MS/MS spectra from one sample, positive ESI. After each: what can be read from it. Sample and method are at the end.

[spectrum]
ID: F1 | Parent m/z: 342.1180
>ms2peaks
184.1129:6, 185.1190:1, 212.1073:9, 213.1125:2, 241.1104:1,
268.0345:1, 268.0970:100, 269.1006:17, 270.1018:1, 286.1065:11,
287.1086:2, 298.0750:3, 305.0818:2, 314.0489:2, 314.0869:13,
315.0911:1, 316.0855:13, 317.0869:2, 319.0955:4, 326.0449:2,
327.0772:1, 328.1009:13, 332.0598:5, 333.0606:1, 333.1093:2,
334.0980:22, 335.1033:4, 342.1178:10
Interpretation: Candidate ion formulas, none certain: C15H20NO8+ (score 0.32, explains 43%). Precursor loses C2H4 to 314.0869. It comes off at 5.7 min.

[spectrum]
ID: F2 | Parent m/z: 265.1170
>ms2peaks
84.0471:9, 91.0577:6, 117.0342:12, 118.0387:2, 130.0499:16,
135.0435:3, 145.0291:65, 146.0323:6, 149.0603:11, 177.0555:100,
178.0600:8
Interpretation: C13H17N2O4+; most likely C13H16N2O4 as [M+H]+. No structure assigned. (p = 0.84). It comes off at 2.5 min.
Candidates, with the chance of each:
- COc1cc(C=CC(=O)NCCC(N)=O)ccc1O as [M+H]+ (in silico) 14%
- 2-cyanoethyl (E)-3-(4-hydroxy-3-methoxyphenyl)prop-2-enoate, COc1cc(C=CC(=O)OCCC#N)ccc1O as [M+NH4]+ 6%
- not listed 80%
Fragment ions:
- m/z 177.0555 C10H9O3+ (C3H8N2O lost)
- m/z 149.0603 C9H9O2+ (C4H8N2O2 lost)
- m/z 145.0291 C9H5O2+ (C4H12N2O2 lost)
- m/z 130.0499 C5H8NO3+ (C8H9NO lost)
- m/z 117.0342 C8H5O+ (C5H12N2O3 lost)

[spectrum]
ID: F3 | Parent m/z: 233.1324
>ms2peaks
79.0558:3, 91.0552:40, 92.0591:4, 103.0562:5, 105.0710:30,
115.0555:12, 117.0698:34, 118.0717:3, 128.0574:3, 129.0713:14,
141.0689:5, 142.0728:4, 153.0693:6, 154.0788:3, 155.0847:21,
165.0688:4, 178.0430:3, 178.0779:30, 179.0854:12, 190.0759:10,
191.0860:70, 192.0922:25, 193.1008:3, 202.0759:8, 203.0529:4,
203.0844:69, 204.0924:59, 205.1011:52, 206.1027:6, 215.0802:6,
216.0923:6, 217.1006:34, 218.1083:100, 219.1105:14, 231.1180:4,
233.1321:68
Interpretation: Best ion formula, uncertain: C18H17+. This spectrum alone may not be enough to confirm it. It comes off at 4.7 min.

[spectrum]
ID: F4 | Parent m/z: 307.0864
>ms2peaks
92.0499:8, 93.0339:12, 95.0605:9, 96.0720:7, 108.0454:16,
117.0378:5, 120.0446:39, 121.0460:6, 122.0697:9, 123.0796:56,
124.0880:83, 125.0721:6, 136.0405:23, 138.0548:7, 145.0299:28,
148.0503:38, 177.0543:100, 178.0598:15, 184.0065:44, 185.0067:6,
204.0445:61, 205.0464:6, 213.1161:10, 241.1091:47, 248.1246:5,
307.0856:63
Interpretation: [M+H]+ of C13H14N4O3S, probably Cc1cc(C)nc(NS(=O)(=O)c2ccc(NC=O)cc2)n1. Class: Benzene and substituted derivatives. (p = 0.70). It comes off at 2.9 min.
Candidates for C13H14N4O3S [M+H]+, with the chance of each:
- Cc1cc(C)nc(NS(=O)(=O)c2ccc(NC=O)cc2)n1 70%
- not listed 30%
Fragment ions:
- m/z 307.0856 C13H15N4O3S+ (precursor)
- m/z 241.1091 C13H13N4O+ (H2O2S lost)
- m/z 204.0445 C6H10N3O3S+ (C7H5N lost)
- m/z 184.0065 C7H6NO3S+ from *S(=O)(=O)c1ccc(NC=O)cc1
- m/z 148.0503 C7H6N3O+ (C6H9NO2S lost)
- m/z 145.0299 C9H5O2+ (C4H10N4OS lost)
- m/z 138.0548 C7H8NO2+ (C6H7N3OS lost)
- m/z 136.0405 C7H6NO2+ (C6H9N3OS lost)
- m/z 125.0721 C6H9N2O+ (C7H6N2O2S lost)
- m/z 124.0880 C6H10N3+ from *Nc1nc(C)cc(C)n1
- m/z 123.0796 C6H9N3+•
- m/z 120.0446 C7H6NO+ from *c1ccc(NC=O)cc1
- m/z 117.0378 C5H9OS+ (C8H6N4O2 lost)
- m/z 108.0454 C6H6NO+ (C7H9N3O2S lost)
- m/z 95.0605 C5H7N2+
- m/z 93.0339 C6H5O+
- m/z 92.0499 C6H6N+

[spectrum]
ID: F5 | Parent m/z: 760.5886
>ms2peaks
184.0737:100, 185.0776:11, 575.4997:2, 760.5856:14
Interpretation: C42H83NO8P+; most likely C42H82NO8P as [M+H]+. No structure assigned. (p = 0.83). It comes off at 9.6 min.
Fragment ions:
- m/z 760.5856 C42H83NO8P+ (precursor)
- m/z 184.0737 C5H15NO4P+

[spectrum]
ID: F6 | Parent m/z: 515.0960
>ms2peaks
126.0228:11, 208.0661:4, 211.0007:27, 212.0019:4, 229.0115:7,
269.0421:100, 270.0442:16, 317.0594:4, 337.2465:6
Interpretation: Candidate ion formulas, none certain: C21H24O13P+ (score 0.18, explains 93%). It comes off at 4.2 min.

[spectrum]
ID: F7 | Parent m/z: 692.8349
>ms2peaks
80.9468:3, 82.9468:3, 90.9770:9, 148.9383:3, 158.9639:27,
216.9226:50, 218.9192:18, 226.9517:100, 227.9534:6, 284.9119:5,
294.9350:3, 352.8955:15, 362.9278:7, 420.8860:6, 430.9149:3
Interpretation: Reads as inorganic or metal-containing ion. (p = 0.80). It comes off at 12.1 min.

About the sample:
MS platform: maXis
Preparation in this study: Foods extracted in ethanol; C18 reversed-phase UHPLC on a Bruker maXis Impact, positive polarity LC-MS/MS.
Run type: standard
Material: standard mix
Method: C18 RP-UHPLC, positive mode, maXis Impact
Project: FOOD Project - Plate 1
Keywords: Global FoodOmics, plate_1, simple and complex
